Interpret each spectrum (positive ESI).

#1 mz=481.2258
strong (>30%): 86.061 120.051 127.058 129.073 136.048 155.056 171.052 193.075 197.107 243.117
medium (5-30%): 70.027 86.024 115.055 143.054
Unassigned. Retention time: 150 s.

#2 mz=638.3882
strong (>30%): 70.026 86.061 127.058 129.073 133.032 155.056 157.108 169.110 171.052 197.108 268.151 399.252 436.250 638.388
Fragments with one fitting formula: 157.108 C6H13N4O+. Retention time: 168 s.

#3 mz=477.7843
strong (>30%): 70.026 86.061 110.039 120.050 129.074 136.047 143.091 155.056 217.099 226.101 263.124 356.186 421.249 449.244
Unassigned. Retention time: 174 s.

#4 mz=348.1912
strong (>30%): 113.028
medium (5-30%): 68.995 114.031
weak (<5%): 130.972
Tentative composition C18H26N3O4+. Another ion of the same compound would help confirm this. Some main peaks are unassigned, so the spectrum may be mixed. Retention time: 252 s.

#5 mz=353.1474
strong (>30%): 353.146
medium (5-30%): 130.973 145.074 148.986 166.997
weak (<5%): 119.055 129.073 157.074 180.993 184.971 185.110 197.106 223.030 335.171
Tentative composition C18H22N2NaO4+. A better scan would help confirm this. Retention time: 253 s.

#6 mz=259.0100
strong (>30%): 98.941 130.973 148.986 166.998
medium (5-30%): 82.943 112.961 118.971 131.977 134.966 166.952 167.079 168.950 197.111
Reads as inorganic or metal-containing ion. A better scan would help confirm this. Retention time: 261 s.

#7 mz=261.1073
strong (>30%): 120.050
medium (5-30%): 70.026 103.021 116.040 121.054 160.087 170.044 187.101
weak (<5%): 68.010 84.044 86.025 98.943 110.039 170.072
Precursor loses C3H9NO2 to 170.044. Retention time: 150 s.

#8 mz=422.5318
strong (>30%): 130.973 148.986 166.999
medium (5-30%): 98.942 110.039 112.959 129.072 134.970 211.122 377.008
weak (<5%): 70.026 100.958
Reads as inorganic or metal-containing ion. Retention time: 240 s.

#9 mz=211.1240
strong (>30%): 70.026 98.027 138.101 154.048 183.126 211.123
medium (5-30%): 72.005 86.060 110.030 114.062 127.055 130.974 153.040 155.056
Not annotated. Retention time: 271 s.

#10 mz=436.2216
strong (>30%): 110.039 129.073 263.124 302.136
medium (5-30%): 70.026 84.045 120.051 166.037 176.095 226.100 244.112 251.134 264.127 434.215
Fragments with one fitting formula: 84.045 C4H6NO+. Often a marker: 84.045 (glutamate or glutamine fragment); isomers are possible. Retention time: 165 s.

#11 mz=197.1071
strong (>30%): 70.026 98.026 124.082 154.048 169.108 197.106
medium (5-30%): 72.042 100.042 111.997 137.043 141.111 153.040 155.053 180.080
Precursor loses NH3 to 180.080. Retention time: 238 s.

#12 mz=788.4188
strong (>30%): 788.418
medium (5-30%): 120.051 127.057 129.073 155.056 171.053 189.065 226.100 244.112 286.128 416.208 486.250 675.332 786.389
Not annotated. Retention time: 160 s.

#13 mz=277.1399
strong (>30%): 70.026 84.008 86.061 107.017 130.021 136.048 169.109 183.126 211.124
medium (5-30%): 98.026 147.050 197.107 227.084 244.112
Fragments with one fitting formula: 84.008 C3H2NO2+. Retention time: 157 s.

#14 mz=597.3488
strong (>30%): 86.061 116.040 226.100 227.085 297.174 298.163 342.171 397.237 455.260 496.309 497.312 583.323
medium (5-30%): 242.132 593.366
Fragments with one fitting formula: 86.061 C4H8NO+. Retention time: 210 s.

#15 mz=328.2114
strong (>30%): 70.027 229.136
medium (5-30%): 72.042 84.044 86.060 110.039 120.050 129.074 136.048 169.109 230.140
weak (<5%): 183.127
Fragments with one fitting formula: 169.109 C7H13N4O+, 86.060 C4H8NO+, 84.044 C4H6NO+. Retention time: 151 s.

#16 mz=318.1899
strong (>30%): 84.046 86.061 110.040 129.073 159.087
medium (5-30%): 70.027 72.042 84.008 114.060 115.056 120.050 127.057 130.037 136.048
Fragments with one fitting formula: 86.061 C4H8NO+, 84.008 C3H2NO2+. Retention time: 147 s.

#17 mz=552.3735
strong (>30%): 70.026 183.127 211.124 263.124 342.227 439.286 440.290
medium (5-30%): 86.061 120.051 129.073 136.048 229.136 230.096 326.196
Fragments with one fitting formula: 86.061 C4H8NO+. Retention time: 198 s.

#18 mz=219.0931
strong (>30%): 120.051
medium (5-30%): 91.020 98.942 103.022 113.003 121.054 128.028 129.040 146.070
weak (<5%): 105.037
Reads as inorganic or metal-containing ion. A better scan would help confirm this. Retention time: 152 s.

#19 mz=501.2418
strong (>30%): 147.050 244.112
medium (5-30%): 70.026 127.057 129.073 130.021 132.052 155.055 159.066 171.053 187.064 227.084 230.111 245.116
Fragments with one fitting formula: 159.066 C8H7N4+. Retention time: 151 s.

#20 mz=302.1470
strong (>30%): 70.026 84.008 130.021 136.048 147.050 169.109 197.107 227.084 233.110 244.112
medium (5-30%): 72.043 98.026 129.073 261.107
Fragments with one fitting formula: 84.008 C3H2NO2+. Retention time: 147 s.

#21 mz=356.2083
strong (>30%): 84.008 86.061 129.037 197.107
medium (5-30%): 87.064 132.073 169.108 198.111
Fragments with one fitting formula: 169.108 C7H13N4O+, 84.008 C3H2NO2+. Retention time: 187 s.

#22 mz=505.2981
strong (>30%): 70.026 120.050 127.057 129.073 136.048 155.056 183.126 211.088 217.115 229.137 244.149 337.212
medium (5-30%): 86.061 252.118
Unknown. Retention time: 183 s.

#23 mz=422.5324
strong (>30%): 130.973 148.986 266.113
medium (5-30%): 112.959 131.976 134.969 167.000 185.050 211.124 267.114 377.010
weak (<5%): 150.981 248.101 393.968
Reads as inorganic or metal-containing ion. A better scan would help confirm this. Retention time: 280 s.

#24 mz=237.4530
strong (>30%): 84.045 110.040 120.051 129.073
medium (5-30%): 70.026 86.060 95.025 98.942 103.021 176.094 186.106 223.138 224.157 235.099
No annotation. Retention time: 156 s.

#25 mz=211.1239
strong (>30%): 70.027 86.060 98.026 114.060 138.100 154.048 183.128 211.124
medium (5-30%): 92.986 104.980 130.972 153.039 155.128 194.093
Precursor loses CO to 183.128. Retention time: 238 s.

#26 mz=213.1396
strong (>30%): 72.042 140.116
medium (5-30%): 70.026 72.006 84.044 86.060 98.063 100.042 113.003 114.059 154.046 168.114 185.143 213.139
Unknown. Retention time: 182 s.

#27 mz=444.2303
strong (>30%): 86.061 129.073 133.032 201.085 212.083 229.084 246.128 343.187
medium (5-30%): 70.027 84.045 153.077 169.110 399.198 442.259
Fragments with one fitting formula: 153.077 C6H9N4O+, 84.045 C4H6NO+. Often a marker: 84.045 (glutamate or glutamine fragment); isomers are possible. Retention time: 158 s.

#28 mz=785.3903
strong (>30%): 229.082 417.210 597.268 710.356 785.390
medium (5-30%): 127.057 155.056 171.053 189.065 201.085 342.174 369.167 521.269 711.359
Precursor loses C2H5NO2 to 710.356. Retention time: 163 s.

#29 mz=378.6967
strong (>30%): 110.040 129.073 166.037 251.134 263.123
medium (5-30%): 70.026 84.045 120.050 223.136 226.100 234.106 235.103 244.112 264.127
Fragments with one fitting formula: 84.045 C4H6NO+. Often a marker: 84.045 (glutamate or glutamine fragment); isomers are possible. Retention time: 156 s.

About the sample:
Source: Staphylococcus sp.
Acquired on: impact HD
Sample metadata: setting: human skin isolate; extract: SPE HLB, 100% MeOH elution; medium: TSB; material: culture extract of skin isolate
Data set: Human Skin Microbiome Isolates
